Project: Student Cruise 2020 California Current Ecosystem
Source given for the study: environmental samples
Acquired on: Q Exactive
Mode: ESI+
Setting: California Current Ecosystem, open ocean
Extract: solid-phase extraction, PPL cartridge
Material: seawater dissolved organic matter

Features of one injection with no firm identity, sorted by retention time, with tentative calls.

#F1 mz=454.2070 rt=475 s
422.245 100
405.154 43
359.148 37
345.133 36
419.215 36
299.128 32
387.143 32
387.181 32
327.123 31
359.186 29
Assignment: Ion C22H32NO9+, likely [M+NH4]+ of C22H28O9; structure open. (p = 0.94).
Peaks: 405.154 C21H25O8+ (CH7NO lost); 359.186 C21H27O5+ (CH5NO4 lost); 359.148 C20H23O6+ (C2H9NO3 lost); 345.133 C19H21O6+ (C3H11NO3 lost); 327.123 C19H19O5+ (C3H13NO4 lost)

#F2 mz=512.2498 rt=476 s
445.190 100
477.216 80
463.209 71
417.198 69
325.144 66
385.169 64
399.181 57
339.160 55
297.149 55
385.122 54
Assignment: Ion formula C25H38NO10+; adduct and structure open.

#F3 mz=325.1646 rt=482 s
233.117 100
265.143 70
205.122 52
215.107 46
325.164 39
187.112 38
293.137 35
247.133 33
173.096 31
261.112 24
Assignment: Ion C17H25O6+, likely [M+H]+ of C17H24O6; structure open. (p = 0.87).
Peaks: 325.164 precursor; 265.143 C15H21O4+ (C2H4O2 lost); 261.112 C15H17O4+ (C2H8O2 lost); 247.133 C15H19O3+ (C2H6O3 lost); 233.117 C14H17O3+ (C3H8O3 lost); 215.107 C14H15O2+ (C3H10O4 lost); 205.122 C13H17O2+ (C4H8O4 lost); 187.112 C13H15O+ (C4H10O5 lost); 173.096 C12H13O+ (C5H12O5 lost)

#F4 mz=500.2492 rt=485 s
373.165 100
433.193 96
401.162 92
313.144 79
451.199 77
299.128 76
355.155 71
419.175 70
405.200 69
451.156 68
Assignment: Tentative composition C24H38NO10+.

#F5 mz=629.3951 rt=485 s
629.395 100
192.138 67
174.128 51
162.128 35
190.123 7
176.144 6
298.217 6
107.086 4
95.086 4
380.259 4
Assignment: Small ions: 174.128 C12H16N+, 162.128 C11H16N+, 107.086 C8H11+, 95.086 C7H11+. Ranked ion formulas (unconfirmed): C39H53N2O5+ 0.32.

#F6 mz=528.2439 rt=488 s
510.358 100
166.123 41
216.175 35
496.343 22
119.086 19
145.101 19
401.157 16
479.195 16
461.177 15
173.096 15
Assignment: Tentative composition C25H38NO11+.

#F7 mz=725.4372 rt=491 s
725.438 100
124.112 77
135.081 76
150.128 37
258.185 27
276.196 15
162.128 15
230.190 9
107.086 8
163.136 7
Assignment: Small ions: 162.128 C11H16N+, 150.128 C10H16N+, 135.081 C9H11O+, 124.112 C8H14N+, 107.086 C8H11+. Ranked ion formulas (unconfirmed): C41H61N2O9+ 0.48.

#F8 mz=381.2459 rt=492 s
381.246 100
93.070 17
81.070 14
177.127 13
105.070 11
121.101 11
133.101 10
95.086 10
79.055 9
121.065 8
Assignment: Ranked ion formulas (unconfirmed): C22H37O3S+ 0.53. If C22H37O3S+: peaks explained: 177.127 C12H17O+, 133.101 C10H13+, 121.101 C9H13+, 121.065 C8H9O+, 105.070 C8H9+, 95.086 C7H11+, 93.070 C7H9+, 81.070 C6H9+, 79.055 C6H7+.

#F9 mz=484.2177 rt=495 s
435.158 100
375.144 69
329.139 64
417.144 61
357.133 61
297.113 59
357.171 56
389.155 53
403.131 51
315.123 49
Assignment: Ion formula C23H34NO10+; adduct and structure open. A better scan would help confirm this. (p = 0.98).
Peaks: 375.144 C20H23O7+ (C3H11NO3 lost); 357.171 C21H25O5+ (C2H9NO5 lost); 357.133 C20H21O6+ (C3H13NO4 lost)

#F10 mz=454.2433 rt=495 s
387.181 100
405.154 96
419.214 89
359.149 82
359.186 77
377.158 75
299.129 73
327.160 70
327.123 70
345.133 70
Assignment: Ion C23H36NO8+, likely [M+NH4]+ of C23H32O8; structure open.

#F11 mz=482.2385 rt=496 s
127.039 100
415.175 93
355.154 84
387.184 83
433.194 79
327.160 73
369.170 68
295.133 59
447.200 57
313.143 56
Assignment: Ion formula C24H36NO9+; adduct and structure open.

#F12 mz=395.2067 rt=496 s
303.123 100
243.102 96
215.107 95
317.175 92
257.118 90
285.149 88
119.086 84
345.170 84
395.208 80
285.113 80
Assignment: Ion C21H31O7+, likely [M+H]+ of C21H30O7; structure open. (p = 0.87).
Peaks: 395.208 precursor; 345.170 C20H25O5+ (CH6O2 lost); 317.175 C19H25O4+ (C2H6O3 lost); 285.149 C18H21O3+ (C3H10O4 lost); 215.107 C14H15O2+ (C7H16O5 lost); 119.086 C9H11+

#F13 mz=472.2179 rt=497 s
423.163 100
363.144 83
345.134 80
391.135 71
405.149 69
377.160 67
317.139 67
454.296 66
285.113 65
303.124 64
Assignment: Ion C22H34NO10+, likely [M+NH4]+ of C22H30O10; structure open. (p = 0.95).
Peaks: 377.160 C20H25O7+ (C2H9NO3 lost); 363.144 C19H23O7+ (C3H11NO3 lost); 345.134 C19H21O6+ (C3H13NO4 lost)

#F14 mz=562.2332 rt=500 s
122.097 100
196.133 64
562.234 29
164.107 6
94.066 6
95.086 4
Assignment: Ranked ion formulas (unconfirmed): C21H40NO16+ 0.61. If C21H40NO16+: assigned ions: 196.133 C11H18NO2+, 164.107 C10H14NO+, 122.097 C8H12N+, 95.086 C7H11+, 94.066 C6H8N+.

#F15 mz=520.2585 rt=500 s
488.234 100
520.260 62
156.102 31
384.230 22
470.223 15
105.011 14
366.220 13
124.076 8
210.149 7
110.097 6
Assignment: Tentative composition C26H44Cl2NO5+. (p = 0.67).
Peaks: 520.260 precursor; 488.234 C25H40Cl2NO4+ (CH4O lost); 470.223 C25H38Cl2NO3+ (CH6O2 lost); 384.230 C21H35ClNO3+ (C5H9ClO2 lost); 366.220 C21H33ClNO2+ (C5H11ClO3 lost); 210.149 C12H20NO2+; 156.102 C8H14NO2+; 124.076 C7H10NO+; 110.097 C7H12N+; 105.011 C4H6ClO+

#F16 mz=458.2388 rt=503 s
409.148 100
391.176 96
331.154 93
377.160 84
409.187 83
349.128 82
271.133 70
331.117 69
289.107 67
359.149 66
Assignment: Ion C22H36NO9+, likely [M+NH4]+ of C22H32O9; structure open.

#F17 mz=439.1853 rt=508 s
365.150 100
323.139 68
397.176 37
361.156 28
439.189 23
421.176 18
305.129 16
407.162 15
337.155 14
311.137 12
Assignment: Ion C24H27N2O6+, likely [M+H]+ of C24H26N2O6; structure open. (p = 0.86).
Peaks: 439.189 precursor; 421.176 C24H25N2O5+ (H2O lost); 407.162 C23H23N2O5+ (CH4O lost); 397.176 C22H25N2O5+ (C2H2O lost); 365.150 C21H21N2O4+ (C3H6O2 lost); 361.156 C22H21N2O3+ (C2H6O3 lost); 337.155 C20H21N2O3+ (C4H6O3 lost); 323.139 C19H19N2O3+ (C5H8O3 lost); 311.137 C15H21NO6+•; 305.129 C19H17N2O2+ (C5H10O4 lost)

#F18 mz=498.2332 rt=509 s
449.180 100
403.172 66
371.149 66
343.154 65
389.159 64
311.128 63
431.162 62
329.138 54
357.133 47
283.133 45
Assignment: Ion C24H36NO10+, likely [M+NH4]+ of C24H32O10; structure open. (p = 0.79).
Peaks: 449.180 C23H29O9+ (CH7NO lost); 389.159 C21H25O7+ (C3H11NO3 lost); 371.149 C21H23O6+ (C3H13NO4 lost)

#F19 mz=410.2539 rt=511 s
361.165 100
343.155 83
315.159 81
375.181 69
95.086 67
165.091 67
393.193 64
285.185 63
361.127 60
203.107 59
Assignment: Ion formula C22H36NO6+; adduct and structure open. (p = 0.97).
Peaks: 315.159 C19H23O4+ (C3H13NO2 lost); 285.185 C19H25O2+ (C3H11NO4 lost); 203.107 C13H15O2+; 165.091 C10H13O2+; 95.086 C7H11+

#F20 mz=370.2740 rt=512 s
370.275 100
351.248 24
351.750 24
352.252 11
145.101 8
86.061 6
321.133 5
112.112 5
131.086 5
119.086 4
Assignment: Small ions: 145.101 C11H13+, 131.086 C10H11+, 119.086 C9H11+, 112.112 C7H14N+, 86.061 C4H8NO+.

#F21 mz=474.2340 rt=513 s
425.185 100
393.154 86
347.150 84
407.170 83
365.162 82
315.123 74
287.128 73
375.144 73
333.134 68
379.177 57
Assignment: Tentative composition C22H36NO10+. (p = 0.69).
Peaks: 407.170 C21H27O8+ (CH9NO2 lost); 393.154 C20H25O8+ (C2H11NO2 lost); 379.177 C20H27O7+ (C2H9NO3 lost); 375.144 C20H23O7+ (C2H13NO3 lost); 347.150 C19H23O6+ (C3H13NO4 lost)

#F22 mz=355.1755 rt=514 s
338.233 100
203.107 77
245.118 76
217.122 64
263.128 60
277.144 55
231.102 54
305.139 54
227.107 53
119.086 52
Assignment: Ion C18H27O7+, likely [M+H]+ of C18H26O7; structure open. (p = 0.95).
Peaks: 305.139 C17H21O5+ (CH6O2 lost); 277.144 C16H21O4+ (C2H6O3 lost); 263.128 C15H19O4+ (C3H8O3 lost); 245.118 C15H17O3+ (C3H10O4 lost); 227.107 C15H15O2+ (C3H12O5 lost); 217.122 C14H17O2+ (C4H10O5 lost); 203.107 C13H15O2+ (C5H12O5 lost); 119.086 C9H11+

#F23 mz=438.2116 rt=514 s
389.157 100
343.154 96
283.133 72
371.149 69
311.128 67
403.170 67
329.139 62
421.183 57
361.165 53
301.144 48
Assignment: Ion formula C22H32NO8+; adduct and structure open. (p = 0.99).
Peaks: 371.149 C21H23O6+ (CH9NO2 lost); 361.165 C20H25O6+ (C2H7NO2 lost); 343.154 C20H23O5+ (C2H9NO3 lost); 329.139 C19H21O5+ (C3H11NO3 lost); 311.128 C19H19O4+ (C3H13NO4 lost); 301.144 C18H21O4+ (C4H11NO4 lost)

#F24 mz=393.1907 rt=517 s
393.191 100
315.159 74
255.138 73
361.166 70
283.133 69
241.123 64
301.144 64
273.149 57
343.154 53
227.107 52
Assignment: Ion C21H29O7+, likely [M+H]+ of C21H28O7; structure open. (p = 0.86).
Peaks: 393.191 precursor; 361.166 C20H25O6+ (CH4O lost); 343.154 C20H23O5+ (CH6O2 lost); 315.159 C19H23O4+ (C2H6O3 lost); 301.144 C18H21O4+ (C3H8O3 lost); 283.133 C18H19O3+ (C3H10O4 lost); 273.149 C17H21O3+ (C4H8O4 lost); 255.138 C17H19O2+ (C4H10O5 lost); 241.123 C16H17O2+ (C5H12O5 lost); 227.107 C15H15O2+ (C6H14O5 lost)

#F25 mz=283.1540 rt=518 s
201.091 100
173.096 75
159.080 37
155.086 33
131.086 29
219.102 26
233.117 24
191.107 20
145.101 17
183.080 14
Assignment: Ion C15H23O5+, likely [M+H]+ of C15H22O5; structure open. (p = 0.89).
Peaks: 233.117 C14H17O3+ (CH6O2 lost); 219.102 C13H15O3+ (C2H8O2 lost); 201.091 C13H13O2+ (C2H10O3 lost); 191.107 C12H15O2+ (C3H8O3 lost); 183.080 C13H11O+ (C2H12O4 lost); 173.096 C12H13O+ (C3H10O4 lost); 155.086 C12H11+ (C3H12O5 lost); 145.101 C11H13+ (C4H10O5 lost); 131.086 C10H11+ (C5H12O5 lost)

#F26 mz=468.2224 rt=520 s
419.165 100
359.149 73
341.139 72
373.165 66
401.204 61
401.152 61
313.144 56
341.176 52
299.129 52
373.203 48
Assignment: Ion formula C23H34NO9+; adduct and structure open. (p = 1.00).
Peaks: 401.204 C19H31NO8+•; 373.203 C22H29O5+ (CH5NO4 lost); 373.165 C21H25O6+ (C2H9NO3 lost); 359.149 C20H23O6+ (C3H11NO3 lost); 341.176 C21H25O4+ (C2H9NO5 lost); 341.139 C20H21O5+ (C3H13NO4 lost)

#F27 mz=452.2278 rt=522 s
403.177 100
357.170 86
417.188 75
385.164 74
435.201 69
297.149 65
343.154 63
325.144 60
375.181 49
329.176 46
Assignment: Ion C23H34NO8+, likely [M+NH4]+ of C23H30O8; structure open. A better scan would help confirm this. (p = 0.91).
Peaks: 435.201 C23H31O8+ (NH3 lost); 403.177 C22H27O7+ (CH7NO lost); 375.181 C21H27O6+ (C2H7NO2 lost); 357.170 C21H25O5+ (C2H9NO3 lost); 343.154 C20H23O5+ (C3H11NO3 lost); 329.176 C20H25O4+ (C3H9NO4 lost); 325.144 C20H21O4+ (C3H13NO4 lost)

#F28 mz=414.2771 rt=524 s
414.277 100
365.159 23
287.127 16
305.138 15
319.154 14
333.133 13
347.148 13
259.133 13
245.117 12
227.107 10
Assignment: Unassigned.

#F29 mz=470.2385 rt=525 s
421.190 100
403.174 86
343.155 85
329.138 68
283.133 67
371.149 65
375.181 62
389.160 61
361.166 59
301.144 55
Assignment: Ion C23H36NO9+, likely [M+NH4]+ of C23H32O9; structure open.

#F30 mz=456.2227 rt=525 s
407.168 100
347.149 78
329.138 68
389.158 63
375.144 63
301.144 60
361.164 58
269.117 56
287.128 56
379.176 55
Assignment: Ion C22H34NO9+, likely [M+NH4]+ of C22H30O9; structure open. (p = 0.97).
Peaks: 379.176 C20H27O7+ (C2H7NO2 lost); 375.144 C20H23O7+ (C2H11NO2 lost); 361.164 C20H25O6+ (C2H9NO3 lost); 347.149 C19H23O6+ (C3H11NO3 lost); 329.138 C19H21O5+ (C3H13NO4 lost)

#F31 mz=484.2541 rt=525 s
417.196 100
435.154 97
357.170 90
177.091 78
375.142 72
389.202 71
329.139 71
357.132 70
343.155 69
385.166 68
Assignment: Ion formula C24H38NO9+; adduct and structure open. A better scan would help confirm this. Much of the strong signal is not assigned to this ion.

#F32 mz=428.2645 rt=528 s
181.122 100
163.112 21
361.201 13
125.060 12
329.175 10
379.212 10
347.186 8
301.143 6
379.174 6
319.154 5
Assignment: Ion C22H38NO7+, likely [M+NH4]+ of C22H34O7; structure open. (p = 0.85).
Peaks: 379.212 C21H31O6+ (CH7NO lost); 361.201 C21H29O5+ (CH9NO2 lost); 347.186 C20H27O5+ (C2H11NO2 lost); 329.175 C20H25O4+ (C2H13NO3 lost); 181.122 C11H17O2+; 163.112 C11H15O+; 125.060 C7H9O2+

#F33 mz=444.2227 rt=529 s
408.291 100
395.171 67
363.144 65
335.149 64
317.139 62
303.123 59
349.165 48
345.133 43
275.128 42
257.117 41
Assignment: Ion formula C21H34NO9+; adduct and structure open. (p = 0.97).
Peaks: 395.171 C20H27O8+ (CH7NO lost); 363.144 C19H23O7+ (C2H11NO2 lost); 349.165 C19H25O6+ (C2H9NO3 lost); 345.133 C19H21O6+ (C2H13NO3 lost); 335.149 C18H23O6+ (C3H11NO3 lost); 317.139 C18H21O5+ (C3H13NO4 lost)

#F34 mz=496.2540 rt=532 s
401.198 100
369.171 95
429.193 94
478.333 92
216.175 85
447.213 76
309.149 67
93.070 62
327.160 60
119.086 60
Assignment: Ion formula C25H38NO9+; adduct and structure open. (p = 0.97).
Peaks: 429.193 C24H29O7+ (CH9NO2 lost); 369.171 C22H25O5+ (C3H13NO4 lost); 216.175 C15H22N+; 119.086 C9H11+; 93.070 C7H9+
